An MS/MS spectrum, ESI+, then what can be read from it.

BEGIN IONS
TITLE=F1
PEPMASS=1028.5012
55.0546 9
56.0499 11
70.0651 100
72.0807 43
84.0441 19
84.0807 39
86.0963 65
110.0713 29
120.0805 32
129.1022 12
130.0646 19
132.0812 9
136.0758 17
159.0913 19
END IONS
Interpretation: Low-mass fragments fit 159.0913 C10H11N2+, 136.0758 C8H10NO+, 132.0812 C9H10N+, 130.0646 C9H8N+, 129.1022 C6H13N2O+, 120.0805 C8H10N+, 110.0713 C5H8N3+, 86.0963 C5H12N+, 84.0807 C5H10N+, 84.0441 C4H6NO+, 72.0807 C4H10N+, 70.0651 C4H8N+, 56.0499 C3H6N+, 55.0546 C4H7+. Possible markers: 159.0913 (tryptophan immonium), 136.0758 (tyrosine immonium), 130.0646 (indole methylene). Elutes at 4.8 min.

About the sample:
Sample origin: Mus musculus
Acquired on: Q Exactive
This injection: material: duodenum; extract: 70% methanol; genotype: wild type
Project: BAAT knockout mouse metabolome
Tags: Mouse, bile acid, BAAT
MassIVE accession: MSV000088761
